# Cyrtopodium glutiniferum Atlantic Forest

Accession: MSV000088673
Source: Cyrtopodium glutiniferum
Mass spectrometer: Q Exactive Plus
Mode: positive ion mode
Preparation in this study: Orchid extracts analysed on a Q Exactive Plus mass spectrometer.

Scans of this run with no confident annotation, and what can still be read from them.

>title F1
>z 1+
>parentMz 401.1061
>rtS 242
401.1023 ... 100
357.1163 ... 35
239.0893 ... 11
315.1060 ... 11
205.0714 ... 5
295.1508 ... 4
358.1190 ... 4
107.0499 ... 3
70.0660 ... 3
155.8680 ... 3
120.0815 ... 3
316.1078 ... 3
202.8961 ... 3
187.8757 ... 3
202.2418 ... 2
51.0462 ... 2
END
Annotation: Mass differences fit CO2 to 357.1163, C3H2O3 to 315.1060. Small ions: 120.0815 C8H10N+, 107.0499 C7H7O+. No confident formula. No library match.

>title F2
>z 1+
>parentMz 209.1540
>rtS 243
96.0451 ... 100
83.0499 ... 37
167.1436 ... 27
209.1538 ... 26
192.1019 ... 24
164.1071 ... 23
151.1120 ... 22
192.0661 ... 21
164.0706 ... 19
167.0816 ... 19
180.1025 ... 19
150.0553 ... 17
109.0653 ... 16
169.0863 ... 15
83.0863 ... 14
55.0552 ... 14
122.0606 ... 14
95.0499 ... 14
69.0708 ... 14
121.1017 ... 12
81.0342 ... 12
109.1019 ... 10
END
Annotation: Ion formula C13H21O2+; adduct and structure open. A better scan would help confirm this.

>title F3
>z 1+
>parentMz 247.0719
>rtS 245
113.0352 ... 100 C4H5N2O2+
247.0721 ... 94 C12H11N2O4+ precursor
179.0344 ... 28 C9H7O4+ loss of C3H4N2
151.0391 ... 17 C8H7O3+ loss of C4H4N2O
81.0341 ... 14 C5H5O+
97.0290 ... 13 C5H5O2+
203.0817 ... 12 C11H11N2O2+ loss of CO2
127.0394 ... 12 C6H7O3+
230.0815 ... 6
230.1394 ... 6
114.0381 ... 6
109.0291 ... 6 C6H5O2+
107.0494 ... 5 C7H7O+
85.0289 ... 5 C4H5O2+
69.0341 ... 5 C4H5O+
124.0401 ... 4 C6H6NO2+
121.0650 ... 4 C8H9O+
98.0608 ... 4
201.0791 ... 4
229.1311 ... 3
212.1273 ... 3
174.0915 ... 3
END
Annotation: Tentative composition C12H11N2O4+.

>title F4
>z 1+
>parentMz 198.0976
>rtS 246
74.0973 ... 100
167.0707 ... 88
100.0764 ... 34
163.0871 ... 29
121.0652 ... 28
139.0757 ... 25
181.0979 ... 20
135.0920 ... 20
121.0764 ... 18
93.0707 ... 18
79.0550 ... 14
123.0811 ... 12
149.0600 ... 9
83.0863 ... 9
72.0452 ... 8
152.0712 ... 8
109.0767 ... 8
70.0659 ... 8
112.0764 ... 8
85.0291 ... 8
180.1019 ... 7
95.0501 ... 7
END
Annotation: Tentative composition C6H16NO6+. Much of the strong signal is not assigned to this ion.

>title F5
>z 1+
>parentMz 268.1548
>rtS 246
137.0601 ... 100 C8H9O2+
107.0500 ... 32 C7H7O+
89.0604 ... 28
132.1023 ... 22 C6H14NO2+
86.0970 ... 19 C5H12N+
138.0637 ... 15
268.1545 ... 14 C14H22NO4+ precursor
136.0621 ... 14 C4H10NO4+
251.1032 ... 13
85.0292 ... 11 C4H5O2+
126.0554 ... 7 C6H8NO2+
81.0705 ... 7 C6H9+
109.0655 ... 7 C7H9O+
134.0969 ... 6 C9H12N+
71.0497 ... 6 C4H7O+
69.0706 ... 6 C5H9+
70.0660 ... 5 C4H8N+
111.0442 ... 5 C6H7O2+
251.1292 ... 5 C14H19O4+ loss of NH3
127.0397 ... 5 C6H7O3+
69.0343 ... 5 C4H5O+
67.0550 ... 4
END
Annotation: Ion C14H22NO4+, likely [M+H]+ of C14H21NO4; structure open.

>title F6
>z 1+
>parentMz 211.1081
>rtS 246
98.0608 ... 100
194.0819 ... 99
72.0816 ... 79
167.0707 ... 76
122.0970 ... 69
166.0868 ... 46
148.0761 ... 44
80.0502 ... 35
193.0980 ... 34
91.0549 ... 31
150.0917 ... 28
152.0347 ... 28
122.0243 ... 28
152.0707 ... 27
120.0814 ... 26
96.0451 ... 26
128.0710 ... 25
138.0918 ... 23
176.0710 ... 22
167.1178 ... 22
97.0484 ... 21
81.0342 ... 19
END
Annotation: Mass differences fit NH3 to 194.0819, H2O to 193.0980, CH3NO to 166.0868, C3H9N to 152.0347. Small ions: 152.0347 C7H6NO3+, 150.0917 C9H12NO+, 148.0761 C9H10NO+, 138.0918 C8H12NO+, 128.0710 C6H10NO2+, 122.0970 C8H12N+, 120.0814 C8H10N+, 98.0608 C5H8NO+, 96.0451 C5H6NO+, 91.0549 C7H7+, 81.0342 C5H5O+, 80.0502 C5H6N+. Commonly read as 120.0814 (phenylalanine immonium), 91.0549 (benzyl or tropylium), though other structures fit. No confident formula. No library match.

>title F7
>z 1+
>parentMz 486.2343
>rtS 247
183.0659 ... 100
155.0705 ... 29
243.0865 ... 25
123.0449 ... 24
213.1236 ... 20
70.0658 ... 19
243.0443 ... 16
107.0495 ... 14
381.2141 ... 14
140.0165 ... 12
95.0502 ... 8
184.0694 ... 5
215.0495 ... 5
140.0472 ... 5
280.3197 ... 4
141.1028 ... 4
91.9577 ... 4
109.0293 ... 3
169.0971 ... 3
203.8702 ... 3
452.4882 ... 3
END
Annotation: Small ions: 123.0449 C7H7O2+, 107.0495 C7H7O+, 70.0658 C4H8N+. Commonly read as 70.0658 (proline immonium), though other structures fit. No confident formula. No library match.

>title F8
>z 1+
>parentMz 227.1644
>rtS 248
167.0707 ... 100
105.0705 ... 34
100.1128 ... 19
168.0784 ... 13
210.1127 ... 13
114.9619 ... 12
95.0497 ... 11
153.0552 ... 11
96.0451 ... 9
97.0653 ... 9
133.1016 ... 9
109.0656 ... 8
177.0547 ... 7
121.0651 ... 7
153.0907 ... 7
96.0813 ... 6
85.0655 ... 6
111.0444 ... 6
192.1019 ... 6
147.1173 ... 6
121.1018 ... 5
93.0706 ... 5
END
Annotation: Tentative composition C13H23O3+. Much of the strong signal is not assigned to this ion.

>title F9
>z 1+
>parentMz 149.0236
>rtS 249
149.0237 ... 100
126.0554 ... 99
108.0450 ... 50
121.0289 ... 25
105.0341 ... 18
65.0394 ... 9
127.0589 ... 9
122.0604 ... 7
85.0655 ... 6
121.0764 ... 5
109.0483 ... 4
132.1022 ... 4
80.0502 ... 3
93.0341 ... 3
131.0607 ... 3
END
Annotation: Ion formula C8H5O3+; adduct and structure open. A better scan would help confirm this.

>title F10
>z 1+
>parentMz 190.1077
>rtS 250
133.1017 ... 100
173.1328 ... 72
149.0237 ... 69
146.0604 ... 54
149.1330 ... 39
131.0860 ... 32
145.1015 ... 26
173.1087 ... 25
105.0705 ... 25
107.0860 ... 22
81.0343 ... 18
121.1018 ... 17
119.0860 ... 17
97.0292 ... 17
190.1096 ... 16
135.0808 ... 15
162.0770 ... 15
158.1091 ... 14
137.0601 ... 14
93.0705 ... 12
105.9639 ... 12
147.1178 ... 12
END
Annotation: Tentative composition C8H16NO4+. A better scan would help confirm this. Much of the strong signal is not assigned to this ion.

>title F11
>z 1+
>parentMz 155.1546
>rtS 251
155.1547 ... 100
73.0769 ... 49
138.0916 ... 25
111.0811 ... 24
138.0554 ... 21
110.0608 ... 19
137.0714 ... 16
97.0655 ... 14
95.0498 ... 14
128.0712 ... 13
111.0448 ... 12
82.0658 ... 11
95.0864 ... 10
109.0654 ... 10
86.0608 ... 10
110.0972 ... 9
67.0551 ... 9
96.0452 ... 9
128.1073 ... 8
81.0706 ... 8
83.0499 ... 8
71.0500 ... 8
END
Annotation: Tentative composition C9H19N2+. This spectrum alone may not be enough to confirm it.

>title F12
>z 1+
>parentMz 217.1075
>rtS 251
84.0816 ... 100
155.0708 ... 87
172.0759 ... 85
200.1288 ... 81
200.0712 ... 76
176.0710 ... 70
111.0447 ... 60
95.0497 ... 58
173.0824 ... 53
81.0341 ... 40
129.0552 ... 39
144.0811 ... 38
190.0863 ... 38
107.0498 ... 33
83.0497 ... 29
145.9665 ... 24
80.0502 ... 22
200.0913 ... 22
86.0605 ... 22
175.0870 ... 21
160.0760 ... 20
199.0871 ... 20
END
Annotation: Small ions: 155.0708 C8H11O3+, 144.0811 C10H10N+, 129.0552 C6H9O3+, 111.0447 C6H7O2+, 95.0497 C6H7O+, 86.0605 C4H8NO+, 84.0816 C5H10N+, 83.0497 C5H7O+, 81.0341 C5H5O+, 80.0502 C5H6N+. Commonly read as 84.0816 (lysine or pipecolate immonium), though other structures fit. No confident formula. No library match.

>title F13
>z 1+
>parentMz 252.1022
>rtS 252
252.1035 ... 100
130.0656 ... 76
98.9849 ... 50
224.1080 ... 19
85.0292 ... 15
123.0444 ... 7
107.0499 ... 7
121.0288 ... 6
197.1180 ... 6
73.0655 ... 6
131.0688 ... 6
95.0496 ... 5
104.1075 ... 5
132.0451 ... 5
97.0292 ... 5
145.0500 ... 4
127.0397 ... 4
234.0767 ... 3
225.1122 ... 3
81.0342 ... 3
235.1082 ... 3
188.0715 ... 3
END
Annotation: Mass differences fit CO to 224.1080. Small ions: 145.0500 C6H9O4+, 130.0656 C9H8N+, 107.0499 C7H7O+, 104.1075 C5H14NO+, 97.0292 C5H5O2+, 85.0292 C4H5O2+, 73.0655 C4H9O+. Commonly read as 130.0656 (indole methylene), though other structures fit. No confident formula. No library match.

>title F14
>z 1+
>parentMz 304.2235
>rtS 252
107.0498 ... 100 C7H7O+
126.0918 ... 68 C7H12NO+
84.0815 ... 31 C5H10N+
259.1664 ... 26 C12H23N2O4+ loss of C2H7N
144.0812 ... 22 C10H10N+
108.0531 ... 15
241.1552 ... 10 C12H21N2O3+ loss of C2H9NO
189.1239 ... 9 C8H17N2O3+
260.1692 ... 5
137.0600 ... 4
END
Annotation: Ion C14H30N3O4+, likely [M+NH4]+ of C14H26N2O4; structure open.

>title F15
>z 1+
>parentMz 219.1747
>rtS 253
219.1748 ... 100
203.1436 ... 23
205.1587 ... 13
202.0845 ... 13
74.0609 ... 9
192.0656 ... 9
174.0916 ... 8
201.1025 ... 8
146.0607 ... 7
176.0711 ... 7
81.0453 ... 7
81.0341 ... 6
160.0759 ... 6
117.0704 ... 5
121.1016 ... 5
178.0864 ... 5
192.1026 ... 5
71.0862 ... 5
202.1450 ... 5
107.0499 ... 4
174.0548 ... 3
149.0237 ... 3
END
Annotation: Ion formula C15H23O+; adduct and structure open.

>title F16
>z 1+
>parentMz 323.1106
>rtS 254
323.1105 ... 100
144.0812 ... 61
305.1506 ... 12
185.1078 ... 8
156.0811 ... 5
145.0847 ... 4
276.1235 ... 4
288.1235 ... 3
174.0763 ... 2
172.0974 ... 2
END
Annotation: Ion formula C14H20NaO7+; adduct and structure open. This ion alone may not settle the call.

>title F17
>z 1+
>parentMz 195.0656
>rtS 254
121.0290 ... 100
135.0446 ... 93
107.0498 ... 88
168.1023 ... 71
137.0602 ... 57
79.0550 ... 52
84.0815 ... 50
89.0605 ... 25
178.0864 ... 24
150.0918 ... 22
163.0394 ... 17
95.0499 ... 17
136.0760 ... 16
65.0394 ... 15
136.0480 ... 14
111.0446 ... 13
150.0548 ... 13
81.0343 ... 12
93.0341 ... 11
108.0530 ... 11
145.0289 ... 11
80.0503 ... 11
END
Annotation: Mass differences fit CH4O to 163.0394, C2H4O2 to 135.0446. Small ions: 111.0446 C6H7O2+, 107.0498 C7H7O+, 95.0499 C6H7O+, 93.0341 C6H5O+, 89.0605 C4H9O2+, 81.0343 C5H5O+, 79.0550 C6H7+. Commonly read as 89.0605 (polyethylene glycol unit), though other structures fit. No confident formula. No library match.

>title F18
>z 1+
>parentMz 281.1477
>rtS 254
281.1484 ... 100 C12H22N2NaO4+ precursor
88.0764 ... 16 C4H10NO+
165.1002 ... 13 C7H14N2NaO+
166.0845 ... 11 C7H13NNaO2+
211.1060 ... 5 C8H16N2NaO3+ loss of C4H6O
147.0918 ... 4 C9H11N2+
127.0396 ... 2 C6H7O3+
221.1286 ... 2 C12H17N2O2+ loss of H5NaO2
263.1380 ... 1 C12H20N2NaO3+ loss of H2O
187.0602 ... 1
85.0291 ... 1 C4H5O2+
70.0659 ... 1 C4H8N+
121.0651 ... 1 C8H9O+
152.0702 ... 1
210.1283 ... 1
107.0498 ... 1 C7H7O+
87.0447 ... 1 C4H7O2+
81.0339 ... 1 C5H5O+
137.0598 ... 1 C8H9O2+
145.0506 ... 1 C6H9O4+
82.0660 ... 1 C5H8N+
176.0703 ... 1
END
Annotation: Tentative composition C12H22N2NaO4+. This ion alone may not settle the call.

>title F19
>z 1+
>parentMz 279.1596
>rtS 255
149.0238 ... 100 C8H5O3+
57.0708 ... 13 C4H9+
150.0271 ... 11
121.0654 ... 6 C8H9O+
167.0342 ... 3
END
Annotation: Ion C16H23O4+, likely [M+H]+ of C16H22O4; structure open.
Possible structures for C16H22O4 [M+H]+ (probability): Dibutyl phthalate, CCCCOC(=O)c1ccccc1C(=O)OCCCC (30%); Diisobutyl phthalate, CC(C)COC(=O)c1ccccc1C(=O)OCC(C)C (9%); none of these (61%)

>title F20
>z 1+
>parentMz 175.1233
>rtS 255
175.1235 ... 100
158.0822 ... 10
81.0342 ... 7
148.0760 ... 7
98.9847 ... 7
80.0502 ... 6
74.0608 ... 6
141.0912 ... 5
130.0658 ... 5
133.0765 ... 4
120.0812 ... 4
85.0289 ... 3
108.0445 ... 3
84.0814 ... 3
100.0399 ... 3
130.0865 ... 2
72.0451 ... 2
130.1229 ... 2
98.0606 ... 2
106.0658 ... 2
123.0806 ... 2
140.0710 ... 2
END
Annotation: Tentative composition C11H15N2+.

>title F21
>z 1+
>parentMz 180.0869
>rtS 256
108.0450 ... 100 C6H6NO+ loss of H8O4
152.0710 ... 51
134.0605 ... 43
106.0657 ... 25
85.0292 ... 25 C4H5O2+ loss of C2H9NO3
163.0871 ... 17
127.0396 ... 14 C6H7O3+ loss of 2 H2O + NH3
80.0503 ... 13 C5H6N+
79.0550 ... 13
97.0291 ... 12 C5H5O2+ loss of CH9NO3
109.0483 ... 11
135.0920 ... 9
69.0344 ... 8 C4H5O+
122.0845 ... 7
145.0499 ... 7 C6H9O4+ loss of H2O + NH3
153.0745 ... 7
107.0495 ... 6
135.0451 ... 6
123.0444 ... 6
135.0640 ... 5
121.0767 ... 5
94.0657 ... 5
END
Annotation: Tentative composition C6H14NO5+.
Possible structures for C6H13NO5 [M+H]+ (probability): 2-amino-6-(hydroxymethyl)oxane-3,4,5-triol, NC1OC(CO)C(O)C(O)C1O (19%); Scyllo-inosamine, NC1C(O)C(O)C(O)C(O)C1O (5%); 2-amino-5-[(1R)-1,2-dihydroxyethyl]oxolane-3,4-diol, NC1OC(C(O)CO)C(O)C1O (3%); none of these (73%)

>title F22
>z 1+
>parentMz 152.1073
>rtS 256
152.1074 ... 100 C9H14NO+ precursor
108.0450 ... 20 C6H6NO+ loss of C3H8
134.0604 ... 11
125.0714 ... 9
106.0658 ... 8 C7H8N+ loss of C2H6O
109.0534 ... 7 C6H7NO+•
95.0499 ... 5 C6H7O+ loss of C3H7N
135.0921 ... 5
79.0549 ... 5 C6H7+ loss of C3H7NO
135.0556 ... 4
107.0610 ... 4
107.0498 ... 4 C7H7O+ loss of C2H7N
124.0761 ... 4 C7H10NO+ loss of C2H4
59.0738 ... 4
126.0555 ... 4
111.0446 ... 3
110.0611 ... 3 C6H8NO+ loss of C3H6
80.0502 ... 3 C5H6N+ loss of C4H8O
58.0660 ... 3 C3H8N+ loss of C6H6O
96.0816 ... 3 C6H10N+ loss of C3H4O
107.0861 ... 3 C8H11+ loss of CH3NO
93.0707 ... 3 C7H9+ loss of C2H5NO
END
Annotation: Tentative composition C9H14NO+.
